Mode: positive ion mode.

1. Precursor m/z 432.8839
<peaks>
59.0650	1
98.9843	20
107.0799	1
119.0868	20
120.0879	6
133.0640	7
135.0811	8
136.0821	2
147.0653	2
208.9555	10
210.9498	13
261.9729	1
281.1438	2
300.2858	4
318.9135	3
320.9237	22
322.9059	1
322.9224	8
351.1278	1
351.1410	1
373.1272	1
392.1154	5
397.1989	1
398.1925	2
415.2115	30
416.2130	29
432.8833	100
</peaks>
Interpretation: Reads as inorganic or metal-containing ion. A better scan would help confirm this. It comes off at 0.9 min.

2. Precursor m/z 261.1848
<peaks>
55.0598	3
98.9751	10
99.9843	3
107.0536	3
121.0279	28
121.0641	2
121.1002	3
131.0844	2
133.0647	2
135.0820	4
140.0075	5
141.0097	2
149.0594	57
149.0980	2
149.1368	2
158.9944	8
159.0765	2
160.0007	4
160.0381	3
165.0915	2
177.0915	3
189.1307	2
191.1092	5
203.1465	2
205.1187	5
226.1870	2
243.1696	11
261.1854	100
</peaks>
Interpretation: Formula candidates: C17H25O2+ (score 0.49, explains 33%). It comes off at 1.5 min.

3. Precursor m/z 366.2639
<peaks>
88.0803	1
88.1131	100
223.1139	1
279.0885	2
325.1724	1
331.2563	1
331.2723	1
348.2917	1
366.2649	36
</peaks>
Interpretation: Tentative composition C21H36NO4+. It comes off at 1.0 min.
Fragment ions: 88.1131 C5H14N+ | 366.2649 C21H36NO4+ precursor

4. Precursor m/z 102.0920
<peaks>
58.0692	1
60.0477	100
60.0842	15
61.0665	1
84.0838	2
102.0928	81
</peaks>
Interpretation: Tentative composition C5H12NO+. It comes off at 0.9 min.

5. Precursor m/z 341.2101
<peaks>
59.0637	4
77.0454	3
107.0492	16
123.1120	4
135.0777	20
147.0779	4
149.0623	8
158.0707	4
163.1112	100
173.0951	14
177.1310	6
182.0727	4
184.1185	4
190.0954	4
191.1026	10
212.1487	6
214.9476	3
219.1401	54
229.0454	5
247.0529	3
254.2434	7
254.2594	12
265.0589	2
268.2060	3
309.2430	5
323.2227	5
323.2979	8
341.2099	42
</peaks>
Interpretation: Tentative composition C22H29O3+. A better scan would help confirm this. It comes off at 1.5 min.
Fragment ions: 107.0492 C7H7O+ | 163.1112 C11H15O+ | 173.0951 C12H13O+ | 341.2099 C22H29O3+ precursor

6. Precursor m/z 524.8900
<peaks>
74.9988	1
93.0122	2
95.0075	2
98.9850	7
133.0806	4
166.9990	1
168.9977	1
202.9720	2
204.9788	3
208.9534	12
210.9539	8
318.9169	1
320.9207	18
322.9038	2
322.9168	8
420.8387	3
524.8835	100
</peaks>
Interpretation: Reads as inorganic or metal-containing ion. It comes off at 1.0 min.

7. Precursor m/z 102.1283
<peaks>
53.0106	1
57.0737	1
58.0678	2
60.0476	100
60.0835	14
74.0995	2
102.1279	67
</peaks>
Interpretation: Tentative composition C6H16N+. It comes off at 1.5 min.

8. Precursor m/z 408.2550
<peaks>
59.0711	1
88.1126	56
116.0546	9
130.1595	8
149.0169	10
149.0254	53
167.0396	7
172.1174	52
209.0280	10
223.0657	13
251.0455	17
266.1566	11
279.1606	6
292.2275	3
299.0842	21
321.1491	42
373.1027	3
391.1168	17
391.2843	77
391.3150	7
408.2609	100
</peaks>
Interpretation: By mass alone: 130.1595 C8H20N+, 88.1126 C5H14N+. It comes off at 1.4 min.

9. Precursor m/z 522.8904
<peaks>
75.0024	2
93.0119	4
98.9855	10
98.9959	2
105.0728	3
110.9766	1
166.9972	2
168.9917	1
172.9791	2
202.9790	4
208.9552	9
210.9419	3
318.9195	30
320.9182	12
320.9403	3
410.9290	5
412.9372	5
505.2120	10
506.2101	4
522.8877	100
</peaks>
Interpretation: Reads as inorganic or metal-containing ion. It comes off at 1.0 min.

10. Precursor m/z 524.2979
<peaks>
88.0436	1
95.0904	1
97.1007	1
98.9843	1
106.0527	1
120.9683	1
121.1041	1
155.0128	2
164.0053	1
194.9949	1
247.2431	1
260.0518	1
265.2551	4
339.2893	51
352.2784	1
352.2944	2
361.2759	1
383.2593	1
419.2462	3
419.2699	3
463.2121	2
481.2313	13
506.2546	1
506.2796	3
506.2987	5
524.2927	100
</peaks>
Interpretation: Formula candidates: C24H47NO9P+ (score 0.16, explains 57%). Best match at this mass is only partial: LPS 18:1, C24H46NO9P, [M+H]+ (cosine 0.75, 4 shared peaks). It comes off at 1.4 min.

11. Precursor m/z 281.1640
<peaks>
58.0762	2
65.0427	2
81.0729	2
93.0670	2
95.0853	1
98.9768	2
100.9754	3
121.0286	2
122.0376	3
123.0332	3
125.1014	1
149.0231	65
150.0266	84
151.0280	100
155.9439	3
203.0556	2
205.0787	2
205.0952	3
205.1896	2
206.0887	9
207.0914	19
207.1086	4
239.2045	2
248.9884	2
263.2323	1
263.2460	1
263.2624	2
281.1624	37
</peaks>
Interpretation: Tentative composition C16H23O4+. What was isolated is the M+2 isotope of that ion. It comes off at 1.3 min.

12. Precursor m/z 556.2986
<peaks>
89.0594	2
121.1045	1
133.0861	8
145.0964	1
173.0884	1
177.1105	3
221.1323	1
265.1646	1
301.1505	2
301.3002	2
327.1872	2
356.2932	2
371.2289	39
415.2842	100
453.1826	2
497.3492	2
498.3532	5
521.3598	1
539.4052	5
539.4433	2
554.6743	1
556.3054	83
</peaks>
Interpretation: Tentative composition C28H47NO8P+. Likely class: Glycerophospholipids. It comes off at 1.5 min.
Fragment ions: 415.2842 C26H39O4+ | 556.3054 C28H47NO8P+ precursor

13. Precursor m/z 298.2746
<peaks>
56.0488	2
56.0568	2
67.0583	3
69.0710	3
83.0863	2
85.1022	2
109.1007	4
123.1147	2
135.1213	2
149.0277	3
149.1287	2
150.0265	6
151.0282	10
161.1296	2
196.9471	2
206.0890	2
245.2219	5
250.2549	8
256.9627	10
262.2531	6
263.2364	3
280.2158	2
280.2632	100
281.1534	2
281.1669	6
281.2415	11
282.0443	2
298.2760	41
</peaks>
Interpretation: Ion C18H36NO2+, likely [M+H]+ of C18H35NO2; structure open. It comes off at 1.4 min.
Fragment ions: 109.1007 C8H13+ | 250.2549 C17H32N+ (CH4O2 lost) | 262.2531 C18H32N+ (2 H2O lost) | 280.2632 C18H34NO+ (H2O lost) | 298.2760 C18H36NO2+ precursor

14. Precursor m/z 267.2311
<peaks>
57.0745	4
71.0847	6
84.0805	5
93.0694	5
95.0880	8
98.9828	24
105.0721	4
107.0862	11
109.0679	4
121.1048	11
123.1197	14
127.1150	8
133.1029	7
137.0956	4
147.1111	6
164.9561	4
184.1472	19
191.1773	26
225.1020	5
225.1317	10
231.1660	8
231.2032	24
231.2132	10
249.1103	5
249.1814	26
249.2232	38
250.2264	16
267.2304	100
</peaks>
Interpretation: By mass alone: 107.0862 C8H11+, 93.0694 C7H9+, 71.0847 C5H11+. It comes off at 1.0 min.

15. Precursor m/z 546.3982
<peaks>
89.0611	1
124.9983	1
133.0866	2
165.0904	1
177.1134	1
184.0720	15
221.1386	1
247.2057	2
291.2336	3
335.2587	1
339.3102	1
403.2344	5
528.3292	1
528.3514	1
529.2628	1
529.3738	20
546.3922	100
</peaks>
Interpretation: Precursor loses NH3 to 529.3738. By mass alone: 133.0866 C6H13O3+. It comes off at 1.4 min.

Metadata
Source: Mus musculus
Study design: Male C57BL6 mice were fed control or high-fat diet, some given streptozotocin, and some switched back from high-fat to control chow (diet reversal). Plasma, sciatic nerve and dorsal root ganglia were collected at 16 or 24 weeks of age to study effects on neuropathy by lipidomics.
Material: dorsal root ganglia
Time: 16 weeks of age
Strain: C57BL/6
Treatment: high-fat diet plus streptozotocin
Study: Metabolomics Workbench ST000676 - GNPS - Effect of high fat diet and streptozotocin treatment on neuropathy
